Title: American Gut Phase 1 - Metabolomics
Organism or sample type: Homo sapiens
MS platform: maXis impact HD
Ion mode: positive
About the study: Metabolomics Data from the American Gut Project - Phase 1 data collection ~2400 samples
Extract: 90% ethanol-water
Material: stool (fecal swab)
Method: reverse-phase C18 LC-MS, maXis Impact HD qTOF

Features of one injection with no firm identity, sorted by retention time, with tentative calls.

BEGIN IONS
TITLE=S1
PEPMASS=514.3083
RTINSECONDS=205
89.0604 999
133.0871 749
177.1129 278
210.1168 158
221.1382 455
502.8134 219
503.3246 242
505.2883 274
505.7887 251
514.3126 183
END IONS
Fragments with one fitting formula: 89.0604 C4H9O2+. Commonly read as 89.0604 (polyethylene glycol unit), though other structures fit.

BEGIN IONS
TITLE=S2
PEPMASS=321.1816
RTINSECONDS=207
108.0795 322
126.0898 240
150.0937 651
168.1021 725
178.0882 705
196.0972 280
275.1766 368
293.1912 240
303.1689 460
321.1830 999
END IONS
Precursor loses CH2O2 to 275.1766.

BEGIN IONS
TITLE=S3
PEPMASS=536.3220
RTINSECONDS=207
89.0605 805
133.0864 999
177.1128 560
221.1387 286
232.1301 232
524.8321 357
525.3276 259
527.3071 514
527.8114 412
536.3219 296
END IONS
Fragments with one fitting formula: 89.0605 C4H9O2+. Commonly read as 89.0605 (polyethylene glycol unit), though other structures fit.

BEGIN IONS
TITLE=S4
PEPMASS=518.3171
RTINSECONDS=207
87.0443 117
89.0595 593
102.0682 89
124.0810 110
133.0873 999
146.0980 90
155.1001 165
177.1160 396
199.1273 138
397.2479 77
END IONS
Best ion formula, uncertain: C22H48NO12+. A better scan would help confirm this. Confidence 0.70.
Peaks: 87.0443: C4H7O2+ | 89.0595: C4H9O2+

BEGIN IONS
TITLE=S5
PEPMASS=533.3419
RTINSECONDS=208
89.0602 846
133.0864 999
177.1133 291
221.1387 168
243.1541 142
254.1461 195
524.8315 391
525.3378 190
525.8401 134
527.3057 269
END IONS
Fragments with one fitting formula: 89.0602 C4H9O2+. Commonly read as 89.0602 (polyethylene glycol unit), though other structures fit.

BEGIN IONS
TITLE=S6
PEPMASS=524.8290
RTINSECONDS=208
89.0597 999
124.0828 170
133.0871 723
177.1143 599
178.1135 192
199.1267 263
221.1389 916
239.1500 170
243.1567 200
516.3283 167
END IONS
Fragments with one fitting formula: 89.0597 C4H9O2+. Commonly read as 89.0597 (polyethylene glycol unit), though other structures fit.

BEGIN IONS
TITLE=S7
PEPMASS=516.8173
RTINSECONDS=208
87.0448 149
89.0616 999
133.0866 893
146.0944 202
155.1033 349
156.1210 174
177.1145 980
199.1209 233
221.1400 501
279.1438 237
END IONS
Fragments with one fitting formula: 87.0448 C4H7O2+.

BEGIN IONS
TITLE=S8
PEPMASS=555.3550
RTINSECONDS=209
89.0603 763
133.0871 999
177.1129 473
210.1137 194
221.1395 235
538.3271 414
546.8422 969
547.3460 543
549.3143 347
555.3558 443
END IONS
Best ion formula, uncertain: C30H51O9+. A better scan would help confirm this.

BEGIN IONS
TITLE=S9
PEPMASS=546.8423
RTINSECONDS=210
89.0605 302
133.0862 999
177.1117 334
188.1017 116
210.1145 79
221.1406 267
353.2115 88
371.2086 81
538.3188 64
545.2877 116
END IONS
Fragments with one fitting formula: 89.0605 C4H9O2+. Commonly read as 89.0605 (polyethylene glycol unit), though other structures fit.

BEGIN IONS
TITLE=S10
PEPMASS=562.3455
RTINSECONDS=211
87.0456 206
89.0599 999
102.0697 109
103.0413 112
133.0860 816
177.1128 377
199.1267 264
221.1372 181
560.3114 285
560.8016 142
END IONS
Best ion formula, uncertain: C24H52NO13+. Confidence 0.54.
Peaks: 89.0599: C4H9O2+ | 177.1128: C8H17O4+ | 221.1372: C10H21O5+
Candidates for C24H48O13 [M+NH4]+, with the chance of each: COC(=O)CCOCCOCCOCCOCCOCCOCCOCCOCCOCCOCCO: 0.18 | CCOC(=O)COCCOCCOCCOCCOCCOCCOCCOCCOCCOCCO (in silico): 0.05 | not listed: 0.77

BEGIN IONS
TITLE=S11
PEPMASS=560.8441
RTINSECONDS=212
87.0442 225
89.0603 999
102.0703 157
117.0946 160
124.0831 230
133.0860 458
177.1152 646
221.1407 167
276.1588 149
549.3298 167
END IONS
Fragments with one fitting formula: 89.0603 C4H9O2+, 87.0442 C4H7O2+. Commonly read as 89.0603 (polyethylene glycol unit), though other structures fit.

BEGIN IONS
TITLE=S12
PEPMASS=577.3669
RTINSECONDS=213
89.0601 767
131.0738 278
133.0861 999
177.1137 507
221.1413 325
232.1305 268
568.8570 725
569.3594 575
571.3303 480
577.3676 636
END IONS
Fragments with one fitting formula: 89.0601 C4H9O2+. Commonly read as 89.0601 (polyethylene glycol unit), though other structures fit.

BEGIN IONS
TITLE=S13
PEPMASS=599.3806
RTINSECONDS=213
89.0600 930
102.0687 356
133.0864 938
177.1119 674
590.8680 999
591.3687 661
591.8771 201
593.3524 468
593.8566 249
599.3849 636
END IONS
Fragments with one fitting formula: 89.0600 C4H9O2+. Commonly read as 89.0600 (polyethylene glycol unit), though other structures fit.

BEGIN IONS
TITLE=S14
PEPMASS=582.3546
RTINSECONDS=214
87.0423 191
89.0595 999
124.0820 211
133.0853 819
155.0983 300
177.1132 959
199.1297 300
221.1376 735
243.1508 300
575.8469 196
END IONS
Fragments with one fitting formula: 89.0595 C4H9O2+. Commonly read as 89.0595 (polyethylene glycol unit), though other structures fit.

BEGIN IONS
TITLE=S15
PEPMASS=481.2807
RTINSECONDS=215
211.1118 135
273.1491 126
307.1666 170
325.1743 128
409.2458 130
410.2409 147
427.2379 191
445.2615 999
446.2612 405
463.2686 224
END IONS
Best ion formula, uncertain: C26H41O8+. A better scan would help confirm this. Some main peaks are unassigned, so the spectrum may be mixed.

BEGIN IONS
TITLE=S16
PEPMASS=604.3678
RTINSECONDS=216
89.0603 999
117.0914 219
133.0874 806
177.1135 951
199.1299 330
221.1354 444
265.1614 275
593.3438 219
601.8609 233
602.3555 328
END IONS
Best ion formula, uncertain: C30H54NO11+. A better scan would help confirm this.

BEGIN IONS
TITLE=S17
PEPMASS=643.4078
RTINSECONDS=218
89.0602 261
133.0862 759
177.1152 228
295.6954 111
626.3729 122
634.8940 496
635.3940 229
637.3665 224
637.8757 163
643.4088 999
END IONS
Fragments with one fitting formula: 89.0602 C4H9O2+. Commonly read as 89.0602 (polyethylene glycol unit), though other structures fit.

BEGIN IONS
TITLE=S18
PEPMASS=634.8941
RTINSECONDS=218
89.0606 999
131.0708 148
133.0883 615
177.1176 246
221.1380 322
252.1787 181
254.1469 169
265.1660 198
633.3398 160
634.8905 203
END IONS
Fragments with one fitting formula: 131.0708 C6H11O3+.

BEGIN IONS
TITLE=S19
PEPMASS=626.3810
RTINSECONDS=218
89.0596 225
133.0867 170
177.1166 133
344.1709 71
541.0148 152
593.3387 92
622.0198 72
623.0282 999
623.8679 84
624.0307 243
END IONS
Fragments with one fitting formula: 89.0596 C4H9O2+. Commonly read as 89.0596 (polyethylene glycol unit), though other structures fit.

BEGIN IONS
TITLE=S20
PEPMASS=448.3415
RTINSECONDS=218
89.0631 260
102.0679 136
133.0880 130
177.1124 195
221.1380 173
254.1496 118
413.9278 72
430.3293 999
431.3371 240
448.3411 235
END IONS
Best ion formula, uncertain: C27H46NO4+. Class: Steroids and steroid derivatives. Confidence 0.82.
Peaks: 254.1496: C14H22O4+• | 430.3293: C27H44NO3+ (loss of H2O) | 431.3371: C27H45NO3+• | 448.3411: precursor

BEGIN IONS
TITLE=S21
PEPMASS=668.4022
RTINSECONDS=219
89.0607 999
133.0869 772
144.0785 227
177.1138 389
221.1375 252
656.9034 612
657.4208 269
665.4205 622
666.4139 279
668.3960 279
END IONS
Not annotated.

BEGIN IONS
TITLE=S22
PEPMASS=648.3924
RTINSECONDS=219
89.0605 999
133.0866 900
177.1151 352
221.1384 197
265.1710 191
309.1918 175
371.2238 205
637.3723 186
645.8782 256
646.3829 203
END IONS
Best ion formula, uncertain: C32H58NO12+. A better scan would help confirm this. Confidence 0.82.
Peaks: 89.0605: C4H9O2+ | 177.1151: C11H15NO+• | 221.1384: C10H21O5+ | 309.1918: C14H29O7+

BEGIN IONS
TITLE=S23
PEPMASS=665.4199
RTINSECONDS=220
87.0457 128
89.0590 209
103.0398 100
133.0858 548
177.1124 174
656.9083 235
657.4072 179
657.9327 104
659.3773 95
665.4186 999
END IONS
Best ion formula, uncertain: C32H66KO11+. A better scan would help confirm this. Confidence 0.71.
Peaks: 89.0590: C4H9O2+ | 103.0398: C4H7O3+ | 177.1124: C8H17O4+ | 665.4186: precursor
Candidates for C32H66O11 [M+K]+, with the chance of each: CCCCCCCCCCCCOCCOCCOCCOCCOCCOCCOCCOCCOCCOCCO: 0.24 | not listed: 0.76

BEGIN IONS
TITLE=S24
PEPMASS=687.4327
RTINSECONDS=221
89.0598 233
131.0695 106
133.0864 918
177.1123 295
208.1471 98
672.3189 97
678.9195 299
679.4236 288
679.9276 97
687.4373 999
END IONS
Fragments with one fitting formula: 89.0598 C4H9O2+. Commonly read as 89.0598 (polyethylene glycol unit), though other structures fit.

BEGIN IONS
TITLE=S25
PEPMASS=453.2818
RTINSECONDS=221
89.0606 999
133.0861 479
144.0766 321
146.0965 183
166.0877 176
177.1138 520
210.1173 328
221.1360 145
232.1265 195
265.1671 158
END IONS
Fragments with one fitting formula: 146.0965 C10H12N+.

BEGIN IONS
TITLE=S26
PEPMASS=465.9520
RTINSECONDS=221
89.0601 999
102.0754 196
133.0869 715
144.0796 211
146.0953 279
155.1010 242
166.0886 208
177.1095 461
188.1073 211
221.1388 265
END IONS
Fragments with one fitting formula: 146.0953 C10H12N+, 89.0601 C4H9O2+. Commonly read as 89.0601 (polyethylene glycol unit), though other structures fit.

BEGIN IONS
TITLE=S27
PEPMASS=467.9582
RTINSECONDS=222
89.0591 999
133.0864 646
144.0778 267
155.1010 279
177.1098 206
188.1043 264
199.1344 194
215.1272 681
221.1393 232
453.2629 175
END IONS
Fragments with one fitting formula: 89.0591 C4H9O2+. Commonly read as 89.0591 (polyethylene glycol unit), though other structures fit.

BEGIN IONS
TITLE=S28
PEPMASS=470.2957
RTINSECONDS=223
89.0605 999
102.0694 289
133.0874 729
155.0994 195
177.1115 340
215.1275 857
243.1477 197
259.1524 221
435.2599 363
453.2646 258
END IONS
Composition C21H44NO10+; not identified further. A better scan would help confirm this. Confidence 0.94.
Peaks: 89.0605: C4H9O2+ | 177.1115: C8H17O4+ | 215.1275: C11H19O4+ | 435.2599: C21H39O9+ (loss of H2O + NH3)

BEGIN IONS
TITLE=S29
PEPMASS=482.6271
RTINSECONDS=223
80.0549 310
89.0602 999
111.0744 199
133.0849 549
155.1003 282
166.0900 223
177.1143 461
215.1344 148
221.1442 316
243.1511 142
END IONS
Fragments with one fitting formula: 89.0602 C4H9O2+. Commonly read as 89.0602 (polyethylene glycol unit), though other structures fit.

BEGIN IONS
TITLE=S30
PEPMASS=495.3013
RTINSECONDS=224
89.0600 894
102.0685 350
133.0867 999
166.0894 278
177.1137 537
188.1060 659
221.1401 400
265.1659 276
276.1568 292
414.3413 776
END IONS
Fragments with one fitting formula: 89.0600 C4H9O2+. Commonly read as 89.0600 (polyethylene glycol unit), though other structures fit.
